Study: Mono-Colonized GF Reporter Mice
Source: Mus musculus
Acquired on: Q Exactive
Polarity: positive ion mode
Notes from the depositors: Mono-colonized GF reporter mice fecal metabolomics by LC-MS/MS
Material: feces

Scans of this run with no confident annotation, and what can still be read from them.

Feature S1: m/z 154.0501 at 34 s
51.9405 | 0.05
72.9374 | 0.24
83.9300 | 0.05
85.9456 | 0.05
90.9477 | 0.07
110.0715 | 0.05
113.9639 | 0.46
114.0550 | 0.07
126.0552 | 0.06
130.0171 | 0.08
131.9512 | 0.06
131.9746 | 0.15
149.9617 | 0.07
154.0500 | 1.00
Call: Losses from the precursor: CO to 126.0552. Likely formula C7H7NO3 ([M+H]+, ion C7H8NO3+).

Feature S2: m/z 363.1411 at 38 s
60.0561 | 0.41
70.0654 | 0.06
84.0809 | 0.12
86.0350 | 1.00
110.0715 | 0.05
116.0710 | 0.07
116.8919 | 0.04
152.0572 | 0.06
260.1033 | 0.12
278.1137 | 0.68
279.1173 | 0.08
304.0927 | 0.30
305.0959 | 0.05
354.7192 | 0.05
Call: Fragments with one fitting formula: 116.0710 C5H10NO2+, 84.0809 C5H10N+, 70.0654 C4H8N+.

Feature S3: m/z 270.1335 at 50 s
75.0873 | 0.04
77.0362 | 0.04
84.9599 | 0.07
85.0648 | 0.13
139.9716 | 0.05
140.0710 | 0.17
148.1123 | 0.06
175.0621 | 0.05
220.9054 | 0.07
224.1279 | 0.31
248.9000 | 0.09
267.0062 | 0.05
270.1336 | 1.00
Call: Losses from the precursor: CH2O2 to 224.1279. Ion formula probably C13H20NO5+.

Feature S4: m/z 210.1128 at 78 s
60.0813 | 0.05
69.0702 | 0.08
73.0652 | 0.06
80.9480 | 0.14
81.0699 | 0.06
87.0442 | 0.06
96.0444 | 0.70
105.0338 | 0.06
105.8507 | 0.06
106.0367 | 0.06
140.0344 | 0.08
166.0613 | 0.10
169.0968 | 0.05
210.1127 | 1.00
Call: Likely formula C11H15NO3 ([M+H]+, ion C11H16NO3+).

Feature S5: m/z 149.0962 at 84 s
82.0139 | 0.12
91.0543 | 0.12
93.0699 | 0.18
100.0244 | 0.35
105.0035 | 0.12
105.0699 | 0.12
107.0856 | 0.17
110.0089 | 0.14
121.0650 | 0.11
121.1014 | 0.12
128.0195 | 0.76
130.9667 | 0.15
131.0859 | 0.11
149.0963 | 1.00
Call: Losses from the precursor: H2O to 131.0859, CO to 121.1014, C2H4 to 121.0650, C2H2O to 107.0856. Ion formula C10H13O+; adduct and structure open.

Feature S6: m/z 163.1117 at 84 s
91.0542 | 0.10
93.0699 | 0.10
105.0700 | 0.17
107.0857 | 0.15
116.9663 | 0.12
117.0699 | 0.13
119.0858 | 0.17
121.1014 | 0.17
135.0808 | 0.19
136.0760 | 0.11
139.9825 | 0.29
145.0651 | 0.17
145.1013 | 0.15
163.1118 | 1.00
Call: Losses from the precursor: H2O to 145.1013, C2H4 to 135.0808, C2H2O to 121.1014, C2H6O to 117.0699. Fragments with one fitting formula: 135.0808 C9H11O+, 121.1014 C9H13+, 119.0858 C9H11+.

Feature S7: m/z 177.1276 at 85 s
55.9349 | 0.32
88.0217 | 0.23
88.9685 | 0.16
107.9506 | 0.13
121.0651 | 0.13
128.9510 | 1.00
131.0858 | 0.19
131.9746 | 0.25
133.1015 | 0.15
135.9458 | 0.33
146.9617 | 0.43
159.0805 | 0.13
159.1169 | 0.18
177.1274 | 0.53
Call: Losses from the precursor: H2O to 159.1169, C2H6O to 131.0858, C4H8 to 121.0651. Ion formula probably C12H17O+. Some main peaks are unassigned, so the spectrum may be mixed.

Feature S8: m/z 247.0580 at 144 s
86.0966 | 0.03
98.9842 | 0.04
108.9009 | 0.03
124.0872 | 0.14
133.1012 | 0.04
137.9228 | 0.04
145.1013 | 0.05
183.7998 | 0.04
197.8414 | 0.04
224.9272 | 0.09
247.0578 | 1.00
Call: Fragments with one fitting formula: 124.0872 C6H10N3+, 86.0966 C5H12N+. Often a marker: 86.0966 (leucine or isoleucine immonium); isomers are possible.

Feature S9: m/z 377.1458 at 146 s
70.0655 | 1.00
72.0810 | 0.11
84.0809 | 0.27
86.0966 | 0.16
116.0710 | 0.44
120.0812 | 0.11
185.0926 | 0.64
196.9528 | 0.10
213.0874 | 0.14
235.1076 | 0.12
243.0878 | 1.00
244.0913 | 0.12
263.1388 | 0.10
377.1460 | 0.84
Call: Likely formula C17H20N4O6 ([M+H]+, ion C17H21N4O6+).
Possible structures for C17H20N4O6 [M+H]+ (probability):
- 36% Riboflavin, Cc1cc2nc3c(=O)[nH]c(=O)nc-3n(CC(O)C(O)C(O)CO)c2cc1C
- 64% none of these

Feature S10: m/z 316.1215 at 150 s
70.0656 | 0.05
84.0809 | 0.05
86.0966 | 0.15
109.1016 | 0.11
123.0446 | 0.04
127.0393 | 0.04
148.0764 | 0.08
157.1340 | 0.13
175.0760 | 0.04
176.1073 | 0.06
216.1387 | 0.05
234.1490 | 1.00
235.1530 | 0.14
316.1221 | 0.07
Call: Ion formula probably C14H22NO5S+.

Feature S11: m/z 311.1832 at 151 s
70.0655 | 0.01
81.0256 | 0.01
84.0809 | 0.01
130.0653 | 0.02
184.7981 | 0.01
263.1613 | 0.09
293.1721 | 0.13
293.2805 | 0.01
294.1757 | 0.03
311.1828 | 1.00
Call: Losses from the precursor: H2O to 293.1721. Fragments with one fitting formula: 130.0653 C9H8N+, 84.0809 C5H10N+, 70.0655 C4H8N+.

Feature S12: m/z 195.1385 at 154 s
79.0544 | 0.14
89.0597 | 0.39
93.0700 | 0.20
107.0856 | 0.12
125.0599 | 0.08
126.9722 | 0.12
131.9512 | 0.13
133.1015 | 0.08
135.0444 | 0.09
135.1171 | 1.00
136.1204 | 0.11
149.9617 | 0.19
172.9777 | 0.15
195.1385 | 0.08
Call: Losses from the precursor: C2H4O2 to 135.1171. Likely formula C12H18O2 ([M+H]+, ion C12H19O2+).

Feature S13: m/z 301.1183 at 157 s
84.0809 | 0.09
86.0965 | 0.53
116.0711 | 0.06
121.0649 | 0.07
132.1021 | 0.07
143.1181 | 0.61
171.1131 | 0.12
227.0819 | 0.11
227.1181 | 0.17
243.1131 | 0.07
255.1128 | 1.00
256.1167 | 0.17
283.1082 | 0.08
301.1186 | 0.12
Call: Losses from the precursor: CH2O2 to 255.1128, C2H2O3 to 227.1181. Assigned ions: 255.1128 C15H15N2O2+, 227.1181 C14H15N2O+, 227.0819 C13H11N2O2+. Likely formula C16H16N2O4 ([M+H]+, ion C16H17N2O4+).

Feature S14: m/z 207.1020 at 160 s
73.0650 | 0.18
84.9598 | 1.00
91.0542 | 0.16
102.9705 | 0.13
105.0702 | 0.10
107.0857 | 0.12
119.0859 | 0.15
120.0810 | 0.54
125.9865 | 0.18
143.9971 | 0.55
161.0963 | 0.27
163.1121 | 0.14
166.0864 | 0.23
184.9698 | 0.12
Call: Losses from the precursor: CO2 to 163.1121, CH2O2 to 161.0963. Fragments with one fitting formula: 119.0859 C9H11+, 91.0542 C7H7+, 73.0650 C4H9O+. Often a marker: 91.0542 (benzyl or tropylium); isomers are possible.

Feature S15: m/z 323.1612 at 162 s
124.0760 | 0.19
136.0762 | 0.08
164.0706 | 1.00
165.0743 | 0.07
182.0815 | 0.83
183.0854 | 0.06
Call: Fragment formulas: 182.0815 C9H12NO3+, 164.0706 C9H10NO2+, 136.0762 C8H10NO+, 124.0760 C7H10NO+. Ion formula probably C16H23N2O5+.
